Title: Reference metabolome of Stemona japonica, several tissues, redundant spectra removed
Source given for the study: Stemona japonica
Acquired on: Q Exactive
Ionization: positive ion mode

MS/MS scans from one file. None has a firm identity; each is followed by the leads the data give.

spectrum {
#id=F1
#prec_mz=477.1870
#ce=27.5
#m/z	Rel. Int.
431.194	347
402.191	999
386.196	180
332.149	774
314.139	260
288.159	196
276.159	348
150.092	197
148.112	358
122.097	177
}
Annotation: Candidate ion formulas, none certain: C23H29N2O9+ (score 0.72, explains 93%). Top candidate: [M+H]+ of C23H28N2O9. If C23H29N2O9+: fragments: 402.191 C22H28NO6+, 386.196 C22H28NO5+, 332.149 C18H22NO5+, 314.139 C18H20NO4+, 288.159 C17H22NO3+, 276.159 C16H22NO3+, 150.092 C9H12NO+, 148.112 C10H14N+, 122.097 C8H12N+. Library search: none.

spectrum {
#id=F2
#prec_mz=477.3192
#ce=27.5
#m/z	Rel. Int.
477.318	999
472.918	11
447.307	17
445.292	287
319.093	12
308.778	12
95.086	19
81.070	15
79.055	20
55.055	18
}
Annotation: Ion formula probably C26H46NaO6+. Estimated probability 0.83.
Peak formulas, by exact mass: 55.055 C4H7+ | 79.055 C6H7+ | 81.070 C6H9+ | 95.086 C7H11+ | 445.292 C25H42NaO5+ (loss of CH4O) | 447.307 C25H44NaO5+ (loss of CH2O) | 477.318 C26H46NaO6+ (precursor)

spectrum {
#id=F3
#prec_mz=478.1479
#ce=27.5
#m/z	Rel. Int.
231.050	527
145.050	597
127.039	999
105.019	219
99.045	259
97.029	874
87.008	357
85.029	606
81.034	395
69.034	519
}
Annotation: By mass alone: 145.050 C6H9O4+, 127.039 C6H7O3+, 105.019 C3H5O4+, 99.045 C5H7O2+, 97.029 C5H5O2+, 87.008 C3H3O3+, 85.029 C4H5O2+. No confident formula. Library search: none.

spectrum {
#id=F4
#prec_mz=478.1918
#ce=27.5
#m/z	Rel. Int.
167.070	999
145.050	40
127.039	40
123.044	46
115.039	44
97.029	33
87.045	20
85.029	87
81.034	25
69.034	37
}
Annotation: Likely COc1cc(C(C)=O)ccc1OC1OC(COC2OCC(O)C(O)C2O)C(O)C(O)C1O or a close isomer (C20H28O12, [M+NH4]+). Likely class: Organooxygen compounds. Estimated probability 0.70.
Peak formulas, by exact mass: 85.029 C4H5O2+ | 115.039 C5H7O3+ | 123.044 C7H7O2+ | 127.039 C6H7O3+ | 145.050 C6H9O4+ | 167.070 C9H11O3+

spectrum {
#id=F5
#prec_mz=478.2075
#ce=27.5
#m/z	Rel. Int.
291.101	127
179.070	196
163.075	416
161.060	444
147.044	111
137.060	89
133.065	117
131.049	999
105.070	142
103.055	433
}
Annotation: [M+NH4]+ of C24H28O9; best candidate, uncertain: COc1cc(C(O)C(COC(C)=O)Oc2ccc(C=CCOC(C)=O)cc2OC)ccc1O. Likely class: Phenols. Estimated probability 0.53.
Structure candidates for C24H28O9 [M+NH4]+, most likely first: COc1cc(C(O)C(COC(C)=O)Oc2ccc(C=CCOC(C)=O)cc2OC)ccc1O, p=53% | COc1cc(C(O)C(COC(C)=O)Oc2ccc(C=CCOC(C)=O)cc2)cc(OC)c1O, p=3% | something else, p=44%
Peak formulas, by exact mass: 103.055 C8H7+ | 105.070 C8H9+ | 131.049 C9H7O+ | 133.065 C9H9O+ | 137.060 C8H9O2+ | 147.044 C9H7O2+ | 161.060 C10H9O2+ | 163.075 C10H11O2+ | 179.070 C10H11O3+

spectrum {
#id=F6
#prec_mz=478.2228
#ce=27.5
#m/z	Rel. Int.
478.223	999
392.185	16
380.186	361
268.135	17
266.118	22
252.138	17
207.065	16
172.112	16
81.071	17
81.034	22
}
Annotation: Candidate ion formulas, none certain: C28H32NO6+ (score 0.71, explains 67%). If C28H32NO6+: fragment formulas: 392.185 C24H26NO4+, 380.186 C23H26NO4+, 266.118 C17H16NO2+, 252.138 C17H18NO+, 207.065 C11H11O4+, 172.112 C12H14N+, 81.071 C6H9+, 81.034 C5H5O+. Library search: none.

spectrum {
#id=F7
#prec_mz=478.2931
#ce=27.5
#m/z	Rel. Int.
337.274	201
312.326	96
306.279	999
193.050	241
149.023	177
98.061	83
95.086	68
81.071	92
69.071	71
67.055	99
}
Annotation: [M+H]+ of C23H44NO7P; a weak lead is GP-NAE 18:2, CCCCCC=CCC=CCCCCCCCC(=O)NCCOP(=O)(O)OCC(O)CO or something close to it. Likely class: Glycerophospholipids. Estimated probability 0.68.
Structure candidates for C23H44NO7P [M+H]+, most likely first: GP-NAE 18:2, CCCCCC=CCC=CCCCCCCCC(=O)NCCOP(=O)(O)OCC(O)CO, p=68% | something else, p=32%
Peak formulas, by exact mass: 67.055 C5H7+ | 69.071 C5H9+ | 81.071 C6H9+ | 95.086 C7H11+ | 98.061 C5H8NO+ | 149.023 C8H5O3+ | 193.050 C10H9O4+ | 306.279 C20H36NO+ | 312.326 C20H42NO+ | 337.274 C21H37O3+

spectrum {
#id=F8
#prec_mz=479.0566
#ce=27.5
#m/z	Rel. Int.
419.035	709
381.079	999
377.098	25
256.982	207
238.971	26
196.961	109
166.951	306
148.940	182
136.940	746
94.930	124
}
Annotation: Likely inorganic or metal-containing ion. Estimated probability 0.80.

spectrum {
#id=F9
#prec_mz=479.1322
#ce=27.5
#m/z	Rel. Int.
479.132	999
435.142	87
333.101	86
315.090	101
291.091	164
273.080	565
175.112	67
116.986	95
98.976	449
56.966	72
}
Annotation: Mass differences fit CO2 to 435.142. No confident formula. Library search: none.

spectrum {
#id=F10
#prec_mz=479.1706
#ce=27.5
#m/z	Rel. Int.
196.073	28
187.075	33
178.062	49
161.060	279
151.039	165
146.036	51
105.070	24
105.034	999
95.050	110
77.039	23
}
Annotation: Candidate ion formulas, none certain: C27H27O8+ (score 0.87, explains 95%). If C27H27O8+: assigned ions: 161.060 C10H9O2+, 151.039 C8H7O3+, 105.034 C7H5O+, 95.050 C6H7O+. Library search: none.

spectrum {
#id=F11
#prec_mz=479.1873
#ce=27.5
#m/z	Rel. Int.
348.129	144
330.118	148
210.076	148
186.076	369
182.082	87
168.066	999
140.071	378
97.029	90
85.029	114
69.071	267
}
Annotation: Likely formula C19H27NO12 ([M+NH4]+, ion C19H31N2O12+). Estimated probability 0.81.
Peak formulas, by exact mass: 69.071 C5H9+ | 85.029 C4H5O2+ | 97.029 C5H5O2+ | 140.071 C7H10NO2+ | 168.066 C8H10NO3+ | 182.082 C9H12NO3+ | 186.076 C8H12NO4+ | 210.076 C10H12NO4+ | 330.118 C14H20NO8+ | 348.129 C14H22NO9+

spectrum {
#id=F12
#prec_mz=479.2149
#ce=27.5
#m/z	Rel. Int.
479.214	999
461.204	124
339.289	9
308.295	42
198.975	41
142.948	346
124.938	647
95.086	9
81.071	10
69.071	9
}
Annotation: Mass differences fit H2O to 461.204. Candidate ion formulas, none certain: C22H41O5P2S+ (score 0.10, explains 79%). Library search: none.

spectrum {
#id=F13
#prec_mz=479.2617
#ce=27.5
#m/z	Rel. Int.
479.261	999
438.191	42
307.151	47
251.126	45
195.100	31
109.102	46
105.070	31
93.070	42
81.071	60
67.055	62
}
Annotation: Ion formula probably C24H40NaO8+. Estimated probability 0.60.
Peak formulas, by exact mass: 67.055 C5H7+ | 81.071 C6H9+ | 93.070 C7H9+ | 105.070 C8H9+ | 109.102 C8H13+ | 195.100 C9H16NaO3+ | 251.126 C12H20NaO4+ | 307.151 C15H24NaO5+ | 479.261 C24H40NaO8+ (precursor)

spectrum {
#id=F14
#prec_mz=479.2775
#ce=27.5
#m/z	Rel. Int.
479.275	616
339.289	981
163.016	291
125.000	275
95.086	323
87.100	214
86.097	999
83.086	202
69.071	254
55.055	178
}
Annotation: By mass alone: 95.086 C7H11+, 86.097 C5H12N+. No confident formula. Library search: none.

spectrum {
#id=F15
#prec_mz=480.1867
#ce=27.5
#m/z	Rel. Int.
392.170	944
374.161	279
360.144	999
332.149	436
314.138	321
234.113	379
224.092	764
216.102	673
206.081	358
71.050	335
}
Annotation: Ion formula probably C23H30NO10+. Estimated probability 0.82.
Peak formulas, by exact mass: 71.050 C4H7O+ | 206.081 C11H12NO3+ | 216.102 C13H14NO2+ | 224.092 C11H14NO4+ | 234.113 C13H16NO3+ | 314.138 C18H20NO4+ | 332.149 C18H22NO5+ | 360.144 C19H22NO6+ | 374.161 C20H24NO6+ | 392.170 C20H26NO7+ (loss of C3H4O3)
